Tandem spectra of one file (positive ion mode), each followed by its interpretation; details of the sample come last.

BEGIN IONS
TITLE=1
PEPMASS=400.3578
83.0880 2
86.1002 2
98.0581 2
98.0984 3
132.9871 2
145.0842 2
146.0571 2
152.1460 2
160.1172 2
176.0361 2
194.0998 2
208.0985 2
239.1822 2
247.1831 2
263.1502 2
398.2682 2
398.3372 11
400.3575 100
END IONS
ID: Best ion formula, uncertain: C27H46NO+. This scan alone may not settle the call. Retention 3.4 min.

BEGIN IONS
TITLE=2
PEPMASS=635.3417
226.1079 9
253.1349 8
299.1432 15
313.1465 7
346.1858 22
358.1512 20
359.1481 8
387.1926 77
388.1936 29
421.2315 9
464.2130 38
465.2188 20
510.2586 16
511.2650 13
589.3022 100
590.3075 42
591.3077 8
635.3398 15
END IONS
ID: Best ion formula, uncertain: C33H48N4NaO7+. Another ion of the same compound would help confirm this. Retention 3.0 min.
Annotated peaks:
  313.1465 C11H22N4NaO5+
  358.1512 C20H21N3NaO2+
  359.1481 C20H23O6+
  465.2188 C24H32N3NaO5+•
  635.3398 precursor

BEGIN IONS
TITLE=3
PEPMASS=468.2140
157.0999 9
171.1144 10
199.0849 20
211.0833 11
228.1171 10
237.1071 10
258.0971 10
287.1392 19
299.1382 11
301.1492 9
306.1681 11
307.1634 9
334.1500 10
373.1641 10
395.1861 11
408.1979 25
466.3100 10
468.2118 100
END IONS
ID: Best ion formula, uncertain: C25H30N3O6+. This scan alone may not settle the call. Retention 3.1 min.
Annotated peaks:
  157.0999 C12H13+
  199.0849 C12H11N2O+
  211.0833 C10H13NO4+•
  228.1171 C6H18N3O6+
  237.1071 C8H17N2O6+
  258.0971 C11H16NO6+
  287.1392 C19H17N3+•
  299.1382 C17H19N2O3+
  301.1492 C14H23NO6+•
  306.1681 C17H24NO4+
  307.1634 C16H23N2O4+
  334.1500 C17H22N2O5+•
  373.1641 C21H25O6+ (C4H5N3 lost)
  468.2118 precursor

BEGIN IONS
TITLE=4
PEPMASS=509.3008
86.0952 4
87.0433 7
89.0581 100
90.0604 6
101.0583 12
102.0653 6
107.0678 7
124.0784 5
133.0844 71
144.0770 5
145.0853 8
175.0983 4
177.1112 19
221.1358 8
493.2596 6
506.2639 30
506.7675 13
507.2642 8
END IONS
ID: Low-mass fragments fit 102.0653 C3H8N3O+, 87.0433 C4H7O2+. No confident formula. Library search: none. Retention 2.7 min.

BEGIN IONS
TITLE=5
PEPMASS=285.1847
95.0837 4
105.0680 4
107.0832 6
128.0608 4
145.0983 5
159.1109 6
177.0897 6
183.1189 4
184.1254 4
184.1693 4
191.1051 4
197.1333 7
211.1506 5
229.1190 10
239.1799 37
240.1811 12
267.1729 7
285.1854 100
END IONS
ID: Best ion formula, uncertain: C19H25O2+. This scan alone may not settle the call. Retention 2.8 min.

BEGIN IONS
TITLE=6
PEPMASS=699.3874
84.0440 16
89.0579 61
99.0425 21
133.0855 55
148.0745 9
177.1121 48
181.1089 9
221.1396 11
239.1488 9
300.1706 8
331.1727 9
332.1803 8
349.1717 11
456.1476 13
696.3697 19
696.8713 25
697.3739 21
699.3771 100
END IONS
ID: Low-mass fragments fit 133.0855 C6H13O3+, 84.0440 C4H6NO+. Possible markers: 133.0855 (polyethylene glycol unit), 84.0440 (glutamate or glutamine fragment). No confident formula. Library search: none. Retention 2.8 min.

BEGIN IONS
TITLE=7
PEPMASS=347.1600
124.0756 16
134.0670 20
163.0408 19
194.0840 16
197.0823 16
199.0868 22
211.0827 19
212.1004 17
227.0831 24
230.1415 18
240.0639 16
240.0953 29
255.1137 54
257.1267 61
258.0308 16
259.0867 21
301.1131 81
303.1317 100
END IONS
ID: Low-mass fragments fit 124.0756 C7H10NO+. No confident formula. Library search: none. Retention 2.9 min.

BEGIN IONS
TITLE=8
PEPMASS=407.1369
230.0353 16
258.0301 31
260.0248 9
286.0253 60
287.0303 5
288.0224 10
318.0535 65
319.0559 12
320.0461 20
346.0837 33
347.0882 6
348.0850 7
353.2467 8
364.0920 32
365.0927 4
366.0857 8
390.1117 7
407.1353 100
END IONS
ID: Likely Amlodipine metabolite M9, CCOC(=O)c1c(COCCN)nc(C)c(C(=O)OC)c1-c1ccccc1Cl (C20H23ClN2O5, [M+H]+). Retention 2.9 min.

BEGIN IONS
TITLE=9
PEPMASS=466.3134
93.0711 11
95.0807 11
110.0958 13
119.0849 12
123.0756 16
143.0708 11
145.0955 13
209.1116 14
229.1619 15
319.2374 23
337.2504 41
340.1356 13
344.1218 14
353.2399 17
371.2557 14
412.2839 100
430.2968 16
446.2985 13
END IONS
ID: Best ion formula, uncertain: C26H44NO6+. Retention 3.2 min.

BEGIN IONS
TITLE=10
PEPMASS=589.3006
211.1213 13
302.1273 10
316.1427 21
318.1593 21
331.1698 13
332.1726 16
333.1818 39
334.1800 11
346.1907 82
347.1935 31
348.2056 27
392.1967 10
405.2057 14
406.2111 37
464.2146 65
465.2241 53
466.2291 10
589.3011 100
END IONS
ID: C33H41N4O6+; most likely C33H40N4O6 as [M+H]+. No structure assigned. Retention 3.1 min.
Annotated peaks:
  211.1213 C14H15N2+
  302.1273 C19H16N3O+
  316.1427 C20H18N3O+
  318.1593 C20H20N3O+
  331.1698 C14H25N3O6+•
  332.1726 C21H22N3O+
  333.1818 C23H25O2+
  334.1800 C22H24NO2+
  348.2056 C22H26N3O+
  406.2111 C24H28N3O3+
  464.2146 C26H30N3O5+
  465.2241 C28H33O6+
  589.3011 precursor
Chance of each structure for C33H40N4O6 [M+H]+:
  CC=C1C(=CC2=NC(=Cc3[nH]c(CC4NC(=O)C(CC)=C4C)c(C)c3CCC(=O)O)C(CCC(=O)O)=C2C)NC(=O)C1C (in silico): 0.10
  not listed: 0.90

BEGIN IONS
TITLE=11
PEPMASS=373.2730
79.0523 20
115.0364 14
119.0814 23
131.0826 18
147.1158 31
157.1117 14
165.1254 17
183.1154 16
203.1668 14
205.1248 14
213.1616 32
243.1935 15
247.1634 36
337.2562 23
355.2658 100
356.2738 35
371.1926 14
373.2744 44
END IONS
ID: Best ion formula, uncertain: C24H37O3+. Retention 2.9 min.

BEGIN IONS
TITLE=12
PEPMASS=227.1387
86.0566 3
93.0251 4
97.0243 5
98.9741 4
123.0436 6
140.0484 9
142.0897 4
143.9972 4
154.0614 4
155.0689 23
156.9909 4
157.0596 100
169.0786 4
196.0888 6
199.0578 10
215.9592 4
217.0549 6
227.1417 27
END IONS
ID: C11H19N2O3+; most likely C11H18N2O3 as [M+H]+. No structure assigned. Retention 3.0 min.
Annotated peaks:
  123.0436 C7H7O2+
  155.0689 C8H11O3+ (C3H8N2 lost)
  157.0596 C6H9N2O3+ (C5H10 lost)
Chance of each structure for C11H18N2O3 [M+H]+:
  pentobarbital, CCCC(C)C1(CC)C(=O)NC(=O)NC1=O: 0.22
  Amobarbital, CCC1(CCC(C)C)C(=O)N=C(O)NC1=O: 0.09
  not listed: 0.69

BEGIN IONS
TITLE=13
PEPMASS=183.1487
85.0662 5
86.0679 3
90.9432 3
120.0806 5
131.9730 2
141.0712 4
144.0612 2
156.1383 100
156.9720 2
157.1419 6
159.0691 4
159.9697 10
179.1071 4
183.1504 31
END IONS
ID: C10H19N2O+; most likely C10H18N2O as [M+H]+. No structure assigned. This scan alone may not settle the call. Retention 2.8 min.
Annotated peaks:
  120.0806 C8H10N+ (C2H9NO lost)
  156.1383 C9H18NO+ (HCN lost)

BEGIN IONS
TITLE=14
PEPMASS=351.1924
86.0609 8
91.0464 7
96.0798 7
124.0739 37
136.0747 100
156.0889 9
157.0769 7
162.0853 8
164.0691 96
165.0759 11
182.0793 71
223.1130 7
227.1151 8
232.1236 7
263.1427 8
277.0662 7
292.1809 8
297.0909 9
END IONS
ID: C18H27N2O5+; most likely C18H26N2O5 as [M+H]+. No structure assigned. This scan alone may not settle the call. Retention 2.9 min.
Annotated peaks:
  96.0798 C6H10N+
  124.0739 C7H10NO+
  136.0747 C8H10NO+
  164.0691 C9H10NO2+
  182.0793 C9H12NO3+

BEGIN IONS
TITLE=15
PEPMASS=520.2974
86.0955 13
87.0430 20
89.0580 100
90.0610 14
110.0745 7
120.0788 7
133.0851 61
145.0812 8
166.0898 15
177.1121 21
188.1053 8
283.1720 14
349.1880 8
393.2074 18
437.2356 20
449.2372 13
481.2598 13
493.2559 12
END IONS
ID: Low-mass fragments fit 87.0430 C4H7O2+, 86.0955 C5H12N+. No confident formula. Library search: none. Retention 2.7 min.

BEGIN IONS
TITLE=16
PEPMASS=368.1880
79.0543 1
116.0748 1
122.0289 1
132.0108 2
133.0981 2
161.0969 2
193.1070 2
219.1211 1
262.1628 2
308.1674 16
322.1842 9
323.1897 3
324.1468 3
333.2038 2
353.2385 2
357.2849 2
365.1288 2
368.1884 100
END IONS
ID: Best ion formula, uncertain: C19H30NO4S+. This scan alone may not settle the call. Retention 3.3 min.

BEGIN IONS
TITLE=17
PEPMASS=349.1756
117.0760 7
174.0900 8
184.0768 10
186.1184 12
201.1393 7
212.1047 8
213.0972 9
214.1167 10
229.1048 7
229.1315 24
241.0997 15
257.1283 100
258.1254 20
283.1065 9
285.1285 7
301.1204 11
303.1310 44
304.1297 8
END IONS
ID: Best ion formula, uncertain: C18H25N2O5+. Retention 2.9 min.
Annotated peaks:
  174.0900 C11H12NO+
  212.1047 C14H14NO+
  229.1048 C11H17O5+
  229.1315 C14H17N2O+
  257.1283 C15H17N2O2+ (C3H8O3 lost)
  283.1065 C16H15N2O3+ (C2H10O2 lost)
  303.1310 C16H19N2O4+ (C2H6O lost)

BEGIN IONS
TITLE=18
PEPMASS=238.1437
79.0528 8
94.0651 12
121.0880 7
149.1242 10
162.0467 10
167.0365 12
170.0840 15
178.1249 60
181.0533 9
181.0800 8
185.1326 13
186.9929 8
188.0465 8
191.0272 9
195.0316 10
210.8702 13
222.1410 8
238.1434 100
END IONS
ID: The ion is C13H20NO3+. This scan alone may not settle the call. Retention 3.4 min.

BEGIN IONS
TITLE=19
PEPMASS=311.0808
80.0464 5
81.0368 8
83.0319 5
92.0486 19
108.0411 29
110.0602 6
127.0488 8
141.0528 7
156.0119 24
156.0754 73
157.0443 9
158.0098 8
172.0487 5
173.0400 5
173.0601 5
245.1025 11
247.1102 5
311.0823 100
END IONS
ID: Low-mass fragments fit 156.0754 C6H10N3O2+, 127.0488 C5H7N2O2+, 110.0602 C6H8NO+, 92.0486 C6H6N+. No confident formula. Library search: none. Retention 2.9 min.

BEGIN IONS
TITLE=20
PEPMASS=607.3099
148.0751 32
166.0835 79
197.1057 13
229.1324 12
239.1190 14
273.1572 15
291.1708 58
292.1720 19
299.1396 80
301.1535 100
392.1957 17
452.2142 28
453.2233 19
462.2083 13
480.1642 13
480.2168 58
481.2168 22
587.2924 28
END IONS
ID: C33H43N4O7+; most likely C33H42N4O7 as [M+H]+. No structure assigned. This scan alone may not settle the call. Retention 3.2 min.
Annotated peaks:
  148.0751 C9H10NO+
  197.1057 C13H13N2+
  229.1324 C14H17N2O+
  273.1572 C16H21N2O2+
  301.1535 C17H21N2O3+
  392.1957 C23H26N3O3+
  452.2142 C25H30N3O5+
  453.2233 C27H33O6+
  462.2083 C22H30N4O7+•
  480.1642 C24H24N4O7+•
  480.2168 C31H30NO4+
  481.2168 C28H33O7+

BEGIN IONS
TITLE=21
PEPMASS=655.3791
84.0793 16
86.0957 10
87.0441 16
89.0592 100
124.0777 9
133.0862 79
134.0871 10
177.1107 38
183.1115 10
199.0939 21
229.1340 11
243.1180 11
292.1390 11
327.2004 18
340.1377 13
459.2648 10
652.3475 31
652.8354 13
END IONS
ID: Low-mass fragments fit 89.0592 C4H9O2+, 87.0441 C4H7O2+, 86.0957 C5H12N+, 84.0793 C5H10N+. Possible markers: 89.0592 (polyethylene glycol unit), 84.0793 (lysine or pipecolate immonium). No confident formula. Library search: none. Retention 2.8 min.

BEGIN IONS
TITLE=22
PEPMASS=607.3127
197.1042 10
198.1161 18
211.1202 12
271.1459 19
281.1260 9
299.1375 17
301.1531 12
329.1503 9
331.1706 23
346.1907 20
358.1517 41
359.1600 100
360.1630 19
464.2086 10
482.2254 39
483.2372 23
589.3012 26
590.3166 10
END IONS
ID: Best ion formula, uncertain: C33H43N4O7+. Retention 2.8 min.
Annotated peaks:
  211.1202 C11H17NO3+•
  271.1459 C21H19+
  281.1260 C17H17N2O2+
  299.1375 C17H19N2O3+
  301.1531 C17H21N2O3+
  331.1706 C14H25N3O6+•
  358.1517 C22H20N3O2+
  482.2254 C26H32N3O6+
  589.3012 C33H41N4O6+ (H2O lost)

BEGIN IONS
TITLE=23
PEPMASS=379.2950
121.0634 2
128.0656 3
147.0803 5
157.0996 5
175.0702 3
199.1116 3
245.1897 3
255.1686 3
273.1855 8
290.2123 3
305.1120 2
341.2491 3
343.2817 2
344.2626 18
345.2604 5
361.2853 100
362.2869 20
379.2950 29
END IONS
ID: Best ion formula, uncertain: C22H39N2O3+. This scan alone may not settle the call. Retention 3.2 min.

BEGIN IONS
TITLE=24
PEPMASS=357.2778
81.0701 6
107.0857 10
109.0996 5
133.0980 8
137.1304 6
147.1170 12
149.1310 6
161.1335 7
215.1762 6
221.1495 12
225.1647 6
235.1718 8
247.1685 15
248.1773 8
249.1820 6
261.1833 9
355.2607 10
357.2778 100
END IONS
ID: The ion is C24H37O2+. Retention 3.3 min.

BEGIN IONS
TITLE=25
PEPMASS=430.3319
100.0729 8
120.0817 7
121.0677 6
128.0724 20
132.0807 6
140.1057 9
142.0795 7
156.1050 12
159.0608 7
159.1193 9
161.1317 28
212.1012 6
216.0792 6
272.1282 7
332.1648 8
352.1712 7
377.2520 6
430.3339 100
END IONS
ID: Low-mass fragments fit 161.1317 C12H17+, 132.0807 C9H10N+. No confident formula. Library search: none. Retention 2.9 min.

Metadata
Organism or sample type: Homo sapiens
Instrument: maXis
Sample metadata: extract: methanol-water (1:1); material: feces; clinical group: healthy; method: reverse phase C18, ESI positive, maXis II
Project: twin study
